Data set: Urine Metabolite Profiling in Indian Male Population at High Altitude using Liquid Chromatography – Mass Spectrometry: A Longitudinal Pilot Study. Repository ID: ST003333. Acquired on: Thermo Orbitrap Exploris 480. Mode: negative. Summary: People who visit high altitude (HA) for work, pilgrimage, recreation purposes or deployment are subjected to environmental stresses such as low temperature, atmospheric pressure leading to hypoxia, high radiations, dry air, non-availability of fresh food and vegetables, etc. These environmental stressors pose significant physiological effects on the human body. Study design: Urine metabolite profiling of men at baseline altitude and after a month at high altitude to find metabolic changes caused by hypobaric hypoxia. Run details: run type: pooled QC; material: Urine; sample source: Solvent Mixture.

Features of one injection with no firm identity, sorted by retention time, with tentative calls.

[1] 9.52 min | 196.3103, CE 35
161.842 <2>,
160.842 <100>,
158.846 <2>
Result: Likely inorganic or metal-containing ion. Estimated probability 0.80.

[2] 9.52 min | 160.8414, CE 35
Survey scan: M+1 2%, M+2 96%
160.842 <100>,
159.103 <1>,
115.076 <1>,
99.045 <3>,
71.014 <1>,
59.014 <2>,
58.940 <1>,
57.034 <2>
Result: Likely inorganic or metal-containing ion. This scan alone may not settle the call. Estimated probability 0.78.

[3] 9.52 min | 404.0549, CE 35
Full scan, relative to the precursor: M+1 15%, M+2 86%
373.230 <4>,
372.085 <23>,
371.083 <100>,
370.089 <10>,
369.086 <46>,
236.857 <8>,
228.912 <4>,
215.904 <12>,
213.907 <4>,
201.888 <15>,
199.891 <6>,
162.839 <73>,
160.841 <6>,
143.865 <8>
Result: Likely metal adduct ion. Estimated probability 0.66.

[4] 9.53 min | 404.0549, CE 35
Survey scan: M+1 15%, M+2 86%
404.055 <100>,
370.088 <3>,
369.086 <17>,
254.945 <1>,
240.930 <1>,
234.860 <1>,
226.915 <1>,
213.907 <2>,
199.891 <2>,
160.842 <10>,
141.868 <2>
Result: Likely inorganic or metal-containing ion. Estimated probability 0.80.

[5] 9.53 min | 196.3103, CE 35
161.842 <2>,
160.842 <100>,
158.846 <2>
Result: Likely inorganic or metal-containing ion. Estimated probability 0.80.

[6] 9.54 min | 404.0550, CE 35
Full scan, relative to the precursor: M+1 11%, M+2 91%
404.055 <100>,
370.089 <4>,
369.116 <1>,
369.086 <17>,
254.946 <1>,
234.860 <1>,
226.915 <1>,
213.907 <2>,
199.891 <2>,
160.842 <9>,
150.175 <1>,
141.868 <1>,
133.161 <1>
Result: Likely inorganic or metal-containing ion. Estimated probability 0.80.

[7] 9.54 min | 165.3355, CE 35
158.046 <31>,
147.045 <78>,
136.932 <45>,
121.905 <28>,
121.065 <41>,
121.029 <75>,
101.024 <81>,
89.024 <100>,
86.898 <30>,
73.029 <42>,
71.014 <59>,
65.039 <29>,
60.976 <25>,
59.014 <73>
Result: Not annotated.

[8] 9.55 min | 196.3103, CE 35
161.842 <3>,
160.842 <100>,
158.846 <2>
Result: Likely inorganic or metal-containing ion. Estimated probability 0.80.

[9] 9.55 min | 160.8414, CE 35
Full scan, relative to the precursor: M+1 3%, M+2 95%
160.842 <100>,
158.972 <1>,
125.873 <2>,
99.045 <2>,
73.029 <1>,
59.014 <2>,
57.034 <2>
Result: Likely inorganic or metal-containing ion. This scan alone may not settle the call. Estimated probability 0.78.

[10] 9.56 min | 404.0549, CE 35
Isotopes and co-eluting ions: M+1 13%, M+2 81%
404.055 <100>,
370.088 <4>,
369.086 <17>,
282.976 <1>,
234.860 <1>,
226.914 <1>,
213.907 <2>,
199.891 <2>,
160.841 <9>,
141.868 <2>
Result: Likely inorganic or metal-containing ion. Estimated probability 0.80.

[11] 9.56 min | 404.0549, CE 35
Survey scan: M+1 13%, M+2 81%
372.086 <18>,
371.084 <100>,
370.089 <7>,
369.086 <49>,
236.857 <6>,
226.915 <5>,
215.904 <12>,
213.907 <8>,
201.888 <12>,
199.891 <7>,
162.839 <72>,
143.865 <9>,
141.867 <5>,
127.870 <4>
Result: Likely metal adduct ion. Estimated probability 0.66.

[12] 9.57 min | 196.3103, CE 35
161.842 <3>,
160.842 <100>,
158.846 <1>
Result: Likely inorganic or metal-containing ion. Estimated probability 0.80.

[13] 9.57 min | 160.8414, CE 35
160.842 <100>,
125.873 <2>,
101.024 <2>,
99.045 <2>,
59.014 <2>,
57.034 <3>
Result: Likely inorganic or metal-containing ion. This scan alone may not settle the call. Estimated probability 0.78.

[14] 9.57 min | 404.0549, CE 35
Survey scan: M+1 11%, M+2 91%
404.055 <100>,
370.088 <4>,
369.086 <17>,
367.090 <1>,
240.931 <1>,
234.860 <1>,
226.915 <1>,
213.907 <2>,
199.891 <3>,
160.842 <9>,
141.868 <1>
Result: Likely inorganic or metal-containing ion. Estimated probability 0.80.

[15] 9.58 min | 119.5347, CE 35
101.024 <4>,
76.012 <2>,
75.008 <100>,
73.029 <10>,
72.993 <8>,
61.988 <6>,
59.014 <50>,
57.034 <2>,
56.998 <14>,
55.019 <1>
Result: Unknown.

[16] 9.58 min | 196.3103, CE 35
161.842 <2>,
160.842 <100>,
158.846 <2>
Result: Likely inorganic or metal-containing ion. Estimated probability 0.80.

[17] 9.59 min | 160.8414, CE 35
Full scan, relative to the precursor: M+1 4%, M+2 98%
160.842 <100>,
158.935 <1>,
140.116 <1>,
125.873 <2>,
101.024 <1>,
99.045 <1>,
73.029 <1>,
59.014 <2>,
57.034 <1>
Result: Likely inorganic or metal-containing ion. This scan alone may not settle the call. Estimated probability 0.78.

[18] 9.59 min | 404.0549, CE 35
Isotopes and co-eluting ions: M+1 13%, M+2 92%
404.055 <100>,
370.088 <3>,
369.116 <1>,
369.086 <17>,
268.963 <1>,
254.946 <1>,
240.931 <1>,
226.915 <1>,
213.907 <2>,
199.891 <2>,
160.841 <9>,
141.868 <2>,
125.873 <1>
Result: Likely inorganic or metal-containing ion. Estimated probability 0.80.

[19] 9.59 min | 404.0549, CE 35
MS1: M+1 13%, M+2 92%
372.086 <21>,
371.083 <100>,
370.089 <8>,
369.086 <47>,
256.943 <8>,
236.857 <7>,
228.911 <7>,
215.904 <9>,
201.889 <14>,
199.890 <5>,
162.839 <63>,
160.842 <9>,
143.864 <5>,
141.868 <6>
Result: Likely metal adduct ion. Estimated probability 0.66.

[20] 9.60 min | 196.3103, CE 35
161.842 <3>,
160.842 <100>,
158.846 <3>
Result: Likely inorganic or metal-containing ion. Estimated probability 0.80.

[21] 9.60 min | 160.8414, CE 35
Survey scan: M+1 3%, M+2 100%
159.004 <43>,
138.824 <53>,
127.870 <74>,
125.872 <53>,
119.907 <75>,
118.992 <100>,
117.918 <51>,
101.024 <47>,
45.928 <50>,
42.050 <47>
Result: Likely inorganic or metal-containing ion. This scan alone may not settle the call. Estimated probability 0.78.

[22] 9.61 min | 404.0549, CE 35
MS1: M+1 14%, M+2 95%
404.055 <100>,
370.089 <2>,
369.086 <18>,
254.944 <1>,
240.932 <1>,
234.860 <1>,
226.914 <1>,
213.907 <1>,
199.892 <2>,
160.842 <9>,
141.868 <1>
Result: Likely inorganic or metal-containing ion. Estimated probability 0.80.

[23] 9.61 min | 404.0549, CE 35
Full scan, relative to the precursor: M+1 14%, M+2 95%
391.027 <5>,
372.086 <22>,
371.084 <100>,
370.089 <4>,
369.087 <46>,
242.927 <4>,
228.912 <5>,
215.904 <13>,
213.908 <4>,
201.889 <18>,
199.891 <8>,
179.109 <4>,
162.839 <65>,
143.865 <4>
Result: Likely metal adduct ion. Estimated probability 0.66.

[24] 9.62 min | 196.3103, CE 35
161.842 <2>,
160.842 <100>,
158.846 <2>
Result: Likely inorganic or metal-containing ion. Estimated probability 0.80.

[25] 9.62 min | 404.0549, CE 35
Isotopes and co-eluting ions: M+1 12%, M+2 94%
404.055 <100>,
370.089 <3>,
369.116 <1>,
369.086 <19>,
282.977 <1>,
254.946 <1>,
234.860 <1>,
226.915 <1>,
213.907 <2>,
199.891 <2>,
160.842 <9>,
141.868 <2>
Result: Likely inorganic or metal-containing ion. Estimated probability 0.80.

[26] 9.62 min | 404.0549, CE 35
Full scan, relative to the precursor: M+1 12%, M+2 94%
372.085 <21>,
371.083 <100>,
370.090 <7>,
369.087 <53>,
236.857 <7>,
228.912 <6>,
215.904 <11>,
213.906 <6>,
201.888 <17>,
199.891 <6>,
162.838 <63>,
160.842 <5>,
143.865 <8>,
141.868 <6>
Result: Likely metal adduct ion. Estimated probability 0.66.

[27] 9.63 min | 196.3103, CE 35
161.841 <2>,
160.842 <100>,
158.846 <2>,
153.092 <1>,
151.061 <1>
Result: Likely inorganic or metal-containing ion. Estimated probability 0.80.

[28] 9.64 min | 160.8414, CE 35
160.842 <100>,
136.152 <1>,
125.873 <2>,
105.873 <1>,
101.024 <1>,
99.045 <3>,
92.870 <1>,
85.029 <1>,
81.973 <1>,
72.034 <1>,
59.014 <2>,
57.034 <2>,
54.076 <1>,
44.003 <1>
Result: Likely inorganic or metal-containing ion. This scan alone may not settle the call. Estimated probability 0.78.

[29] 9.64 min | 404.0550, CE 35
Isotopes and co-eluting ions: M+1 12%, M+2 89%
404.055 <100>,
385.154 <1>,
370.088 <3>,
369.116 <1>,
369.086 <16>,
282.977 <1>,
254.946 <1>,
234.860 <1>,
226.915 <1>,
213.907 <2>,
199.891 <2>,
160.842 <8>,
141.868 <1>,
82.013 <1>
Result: Likely inorganic or metal-containing ion. Estimated probability 0.80.
